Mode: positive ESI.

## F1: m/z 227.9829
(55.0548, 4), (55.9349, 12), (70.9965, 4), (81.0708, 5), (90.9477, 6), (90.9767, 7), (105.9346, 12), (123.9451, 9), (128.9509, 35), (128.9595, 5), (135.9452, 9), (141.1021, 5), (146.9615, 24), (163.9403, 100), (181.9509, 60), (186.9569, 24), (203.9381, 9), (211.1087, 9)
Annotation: Likely inorganic or metal-containing ion. Confidence 0.80. Elutes at 12 s.

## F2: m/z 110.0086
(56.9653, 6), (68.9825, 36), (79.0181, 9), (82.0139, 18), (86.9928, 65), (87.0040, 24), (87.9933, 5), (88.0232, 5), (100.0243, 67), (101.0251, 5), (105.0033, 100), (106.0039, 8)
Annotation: Reads as magnesium adduct ion (MgC3H4NO2+). Confidence 0.88. Elutes at 14 s.

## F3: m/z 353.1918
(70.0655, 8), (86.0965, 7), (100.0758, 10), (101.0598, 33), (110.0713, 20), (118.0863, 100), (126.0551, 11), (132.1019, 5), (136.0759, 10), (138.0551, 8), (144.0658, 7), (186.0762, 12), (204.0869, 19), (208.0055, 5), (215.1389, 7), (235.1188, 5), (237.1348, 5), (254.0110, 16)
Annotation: Candidate ion formulas, none certain: C14H29N2O8+ 0.70; C15H33N2O3S2+ 0.15. Under C14H29N2O8+: assigned ions: 215.1389 C10H19N2O3+, 204.0869 C8H14NO5+, 186.0762 C8H12NO4+, 144.0658 C6H10NO3+, 138.0551 C7H8NO2+, 136.0759 C8H10NO+, 132.1019 C6H14NO2+, 126.0551 C6H8NO2+, 118.0863 C5H12NO2+, 101.0598 C5H9O2+, 100.0758 C5H10NO+, 86.0965 C5H12N+, 70.0655 C4H8N+. Elutes at 22 s.

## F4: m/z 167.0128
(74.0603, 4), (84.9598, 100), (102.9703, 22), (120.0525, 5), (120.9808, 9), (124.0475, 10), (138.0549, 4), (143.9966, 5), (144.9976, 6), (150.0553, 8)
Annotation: Reads as calcium adduct ion (CaC5H7N2O2+). Confidence 0.83. Elutes at 20 s.

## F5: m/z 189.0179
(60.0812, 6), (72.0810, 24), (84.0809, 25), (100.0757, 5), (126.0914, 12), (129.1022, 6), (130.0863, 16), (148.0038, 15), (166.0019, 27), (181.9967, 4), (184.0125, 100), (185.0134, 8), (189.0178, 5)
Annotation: Not annotated. Elutes at 16 s.

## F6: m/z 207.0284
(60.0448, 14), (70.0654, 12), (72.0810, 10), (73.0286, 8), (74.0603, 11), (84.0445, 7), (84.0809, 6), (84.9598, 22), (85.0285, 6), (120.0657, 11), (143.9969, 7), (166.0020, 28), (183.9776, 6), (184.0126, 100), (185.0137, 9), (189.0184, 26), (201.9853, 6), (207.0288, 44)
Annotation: Reads as calcium adduct ion (CaC4H11N2O5+). Confidence 0.64. Elutes at 19 s.

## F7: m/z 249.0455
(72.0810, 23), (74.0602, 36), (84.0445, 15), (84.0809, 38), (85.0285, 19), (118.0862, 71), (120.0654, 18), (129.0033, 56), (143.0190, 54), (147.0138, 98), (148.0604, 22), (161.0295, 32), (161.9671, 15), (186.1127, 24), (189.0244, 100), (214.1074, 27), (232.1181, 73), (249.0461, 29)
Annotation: Losses from the precursor: C2H4O2 to 189.0244. Elutes at 19 s.

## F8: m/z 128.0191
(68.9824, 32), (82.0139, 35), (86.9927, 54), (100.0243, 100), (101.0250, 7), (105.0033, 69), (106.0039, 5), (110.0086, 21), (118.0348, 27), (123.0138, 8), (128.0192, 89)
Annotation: Reads as magnesium adduct ion (MgC3H6NO3+). Confidence 0.73. Elutes at 14 s.

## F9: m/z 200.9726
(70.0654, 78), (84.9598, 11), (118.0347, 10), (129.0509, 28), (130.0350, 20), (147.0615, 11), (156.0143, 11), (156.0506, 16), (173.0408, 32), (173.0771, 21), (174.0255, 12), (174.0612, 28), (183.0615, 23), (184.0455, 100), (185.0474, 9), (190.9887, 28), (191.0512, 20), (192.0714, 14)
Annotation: Reads as iron adduct ion (FeC5H7NO4+). This scan alone may not settle the call. Confidence 0.94. Elutes at 14 s.

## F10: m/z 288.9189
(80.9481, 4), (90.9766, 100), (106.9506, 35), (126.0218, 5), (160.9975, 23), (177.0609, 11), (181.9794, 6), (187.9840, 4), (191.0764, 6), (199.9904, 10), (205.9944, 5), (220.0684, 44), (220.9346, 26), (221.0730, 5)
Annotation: Likely inorganic or metal-containing ion. This scan alone may not settle the call. Confidence 0.76. Elutes at 15 s.

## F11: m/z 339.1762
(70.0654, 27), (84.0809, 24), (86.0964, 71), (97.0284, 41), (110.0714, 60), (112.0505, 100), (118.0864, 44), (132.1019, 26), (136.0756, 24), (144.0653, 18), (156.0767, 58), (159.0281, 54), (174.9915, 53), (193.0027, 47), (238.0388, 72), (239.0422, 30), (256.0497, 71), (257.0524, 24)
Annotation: Fragments with one fitting formula: 156.0767 C6H10N3O2+, 144.0653 C6H10NO3+, 136.0756 C8H10NO+, 132.1019 C6H14NO2+, 118.0864 C5H12NO2+, 112.0505 C4H6N3O+, 110.0714 C5H8N3+, 97.0284 C5H5O2+, 86.0964 C5H12N+, 84.0809 C5H10N+, 70.0654 C4H8N+. Commonly read as 136.0756 (tyrosine immonium), 110.0714 (histidine immonium), 86.0964 (leucine or isoleucine immonium), though other structures fit. Elutes at 21 s.

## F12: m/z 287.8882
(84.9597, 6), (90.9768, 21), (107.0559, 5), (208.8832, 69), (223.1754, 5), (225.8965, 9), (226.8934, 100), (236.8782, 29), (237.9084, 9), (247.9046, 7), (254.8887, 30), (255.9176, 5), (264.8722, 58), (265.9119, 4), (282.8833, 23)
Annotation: Likely inorganic or metal-containing ion. Confidence 0.80. Elutes at 13 s.

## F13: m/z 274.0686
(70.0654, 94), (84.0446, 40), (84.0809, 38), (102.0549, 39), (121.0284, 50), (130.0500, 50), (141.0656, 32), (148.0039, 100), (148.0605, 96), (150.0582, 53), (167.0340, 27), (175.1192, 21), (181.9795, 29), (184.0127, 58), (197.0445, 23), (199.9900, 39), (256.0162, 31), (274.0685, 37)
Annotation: Fragments with one fitting formula: 148.0605 C5H10NO4+, 141.0656 C6H9N2O2+, 130.0500 C5H8NO3+, 102.0549 C4H8NO2+, 84.0809 C5H10N+, 84.0446 C4H6NO+, 70.0654 C4H8N+. Commonly read as 84.0809 (lysine or pipecolate immonium), 84.0446 (glutamate or glutamine fragment), 70.0654 (proline immonium), though other structures fit. Elutes at 18 s.

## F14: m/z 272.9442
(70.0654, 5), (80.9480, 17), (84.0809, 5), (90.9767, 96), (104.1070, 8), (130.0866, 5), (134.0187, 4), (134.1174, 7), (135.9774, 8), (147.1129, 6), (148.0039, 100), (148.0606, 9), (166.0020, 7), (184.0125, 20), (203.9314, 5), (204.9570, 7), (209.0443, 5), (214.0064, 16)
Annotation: Likely inorganic or metal-containing ion. This scan alone may not settle the call. Confidence 0.78. Elutes at 15 s.

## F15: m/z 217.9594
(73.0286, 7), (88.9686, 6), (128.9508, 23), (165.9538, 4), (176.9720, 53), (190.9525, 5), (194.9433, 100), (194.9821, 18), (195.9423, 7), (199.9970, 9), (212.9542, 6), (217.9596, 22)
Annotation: Likely inorganic or metal-containing ion. Confidence 0.80. Elutes at 12 s.

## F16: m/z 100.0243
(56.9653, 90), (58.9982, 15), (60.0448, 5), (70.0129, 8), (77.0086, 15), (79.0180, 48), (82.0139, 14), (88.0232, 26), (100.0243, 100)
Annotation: Losses from the precursor: H2O to 82.0139. Elutes at 15 s.

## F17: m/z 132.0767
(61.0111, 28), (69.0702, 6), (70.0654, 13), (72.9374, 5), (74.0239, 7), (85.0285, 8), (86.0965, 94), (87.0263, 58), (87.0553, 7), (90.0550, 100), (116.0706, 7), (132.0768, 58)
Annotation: [M+H]+ of C4H9N3O2; best candidate, uncertain: Creatine, CN(CC(=O)O)C(=N)N. Some main peaks are unassigned, so the spectrum may be mixed. Elutes at 19 s.

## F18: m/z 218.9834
(84.0809, 4), (84.9598, 5), (102.9701, 1), (134.9988, 3) [C4H4N2NaS+ (loss of C3O3)], (153.0096, 1), (159.0507, 1), (162.9937, 2) [C5H4N2NaOS+ (loss of C2O2)], (172.9781, 2), (177.0611, 1), (182.9621, 1), (190.9887, 17) [C6H4N2NaO2S+ (loss of CO)], (191.9898, 3), (194.9738, 1), (200.9729, 12), (201.9737, 2), (218.9838, 100) [C7H4N2NaO3S+ (precursor)]
Annotation: Best ion formula, uncertain: C7H4N2NaO3S+. This spectrum alone may not be enough to confirm it. Confidence 0.69. Elutes at 14 s.

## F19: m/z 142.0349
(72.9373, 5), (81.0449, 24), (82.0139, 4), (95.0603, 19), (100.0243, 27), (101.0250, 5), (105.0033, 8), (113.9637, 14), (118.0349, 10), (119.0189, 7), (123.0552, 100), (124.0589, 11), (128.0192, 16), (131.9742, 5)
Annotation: Reads as magnesium adduct ion (MgC4H8NO3+). Confidence 0.57. Elutes at 18 s.

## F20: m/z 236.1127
(60.0448, 18) [C2H6NO+], (84.0445, 33) [C4H6NO+], (96.0443, 13) [C5H6NO+], (97.0284, 7) [C5H5O2+], (98.0600, 13) [C5H8NO+], (108.0443, 4) [C6H6NO+], (126.0549, 100) [C6H8NO2+], (127.0389, 5) [C6H7O3+], (127.0583, 4), (138.0549, 57) [C7H8NO2+ (loss of C2H10O4)], (144.0655, 57) [C6H10NO3+ (loss of C3H8O3)], (168.0654, 14) [C8H10NO3+ (loss of CH8O3)], (186.0761, 34) [C8H12NO4+ (loss of CH6O2)], (204.0866, 23) [C8H14NO5+ (loss of CH4O)]
Annotation: [M+H]+ of C9H17NO6; probably Methyl 2-acetamido-2-deoxy-glucopyranoside, COC1OC(CO)C(O)C(O)C1NC(C)=O or a near isomer. Likely class: Organooxygen compounds. Confidence 0.84. Elutes at 22 s.
Structure candidates for C9H17NO6 [M+H]+, most likely first: Methyl 2-acetamido-2-deoxy-glucopyranoside, COC1OC(CO)C(O)C(O)C1NC(C)=O, p=30%; COC1OC(CO)C(O)C(NC(C)=O)C1O, p=4%; COC1OC(C(O)CO)C(O)C1NC(C)=O, p=3%; none of these, p=63%

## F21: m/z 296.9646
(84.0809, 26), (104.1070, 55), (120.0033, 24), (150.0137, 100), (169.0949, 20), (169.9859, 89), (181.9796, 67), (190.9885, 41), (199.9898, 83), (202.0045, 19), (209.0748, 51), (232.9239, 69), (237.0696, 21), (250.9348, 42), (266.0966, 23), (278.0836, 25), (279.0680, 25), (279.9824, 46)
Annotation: Likely inorganic or metal-containing ion. This scan alone may not settle the call. Confidence 0.78. Elutes at 14 s.

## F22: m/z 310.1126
(60.0449, 29) [C2H6NO+], (84.0809, 37) [C5H10N+], (103.0388, 21) [C4H7O3+], (112.0393, 28) [C5H6NO2+], (121.0284, 100) [C7H5O2+], (122.0711, 28), (130.0498, 23) [C5H8NO3+], (151.0390, 23) [C8H7O3+], (167.0340, 81) [C8H7O4+], (170.0636, 52), (179.0341, 39) [C9H7O4+], (188.0741, 61), (196.0606, 31) [C9H10NO4+], (197.0443, 56) [C9H9O5+], (214.0711, 21) [C9H12NO5+ (loss of C2H8O4)], (232.0817, 22) [C9H14NO6+ (loss of C2H6O3)], (274.0919, 92) [C11H16NO7+ (loss of 2 H2O)], (292.1027, 20) [C11H18NO8+ (loss of H2O)]
Annotation: [M+H]+ of C11H19NO9; best candidate, uncertain: N-acetylneuraminate, CC(=O)NC1C(O)CC(O)(C(=O)O)OC1C(O)C(O)CO. Likely class: Organooxygen compounds. Confidence 0.65. Elutes at 20 s.
Structure candidates for C11H19NO9 [M+H]+, most likely first: N-acetylneuraminate, CC(=O)NC1C(O)CC(O)(C(=O)O)OC1C(O)C(O)CO, p=65%; Aceneuramic acid, CC(=O)NC(C(O)CC(=O)C(=O)O)C(O)C(O)C(O)CO, p=6%; none of these, p=29%

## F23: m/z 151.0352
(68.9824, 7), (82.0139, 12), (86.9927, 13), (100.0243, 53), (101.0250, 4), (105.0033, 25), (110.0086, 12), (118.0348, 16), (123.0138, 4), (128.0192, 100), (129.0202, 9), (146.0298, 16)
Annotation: Reads as magnesium adduct ion (MgC5H7N2O2+). Confidence 0.79. Elutes at 13 s.

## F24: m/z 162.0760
(56.0499, 9) [C3H6N+], (60.0812, 10) [C3H10N+], (84.0445, 100) [C4H6NO+ (loss of C2H6O3)], (84.9597, 6), (85.0284, 5) [C4H5O2+ (loss of C2H7NO2)], (103.0240, 6), (103.0389, 14) [C4H7O3+ (loss of C2H5NO)], (116.0706, 68) [C5H10NO2+ (loss of CH2O2)], (130.0499, 33) [C5H8NO3+ (loss of CH4O)], (133.0345, 31), (134.0356, 10), (135.0319, 8), (145.0495, 10) [C6H9O4+ (loss of NH3)], (151.0451, 10), (162.0761, 9) [C6H12NO4+ (precursor)]
Annotation: Likely Glutamic acid gamma methyl ester, COC(=O)CCC(N)C(=O)O (C6H11NO4, [M+H]+). Likely class: Carboxylic acids and derivatives. Confidence 0.84. Elutes at 17 s.
Structure candidates for C6H11NO4 [M+H]+, most likely first: Glutamic acid gamma methyl ester, COC(=O)CCC(N)C(=O)O, p=84%; none of these, p=16%

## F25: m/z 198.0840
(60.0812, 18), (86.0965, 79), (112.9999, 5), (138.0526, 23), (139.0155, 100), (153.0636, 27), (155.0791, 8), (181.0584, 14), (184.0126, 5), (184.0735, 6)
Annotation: Losses from the precursor: NH3 to 181.0584, CH3NO to 153.0636. Fragments with one fitting formula: 60.0812 C3H10N+. Elutes at 18 s.

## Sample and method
Species: Mus musculus
MS platform: Q Exactive
Study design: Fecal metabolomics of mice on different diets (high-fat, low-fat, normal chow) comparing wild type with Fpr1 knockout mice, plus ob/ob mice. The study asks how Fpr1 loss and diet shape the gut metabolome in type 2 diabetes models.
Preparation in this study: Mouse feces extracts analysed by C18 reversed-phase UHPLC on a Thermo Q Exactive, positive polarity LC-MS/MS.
Genotype: Fpr1 knockout
Material: feces
Medium: high-fat diet
Study: SEED - Fpr1
Tags: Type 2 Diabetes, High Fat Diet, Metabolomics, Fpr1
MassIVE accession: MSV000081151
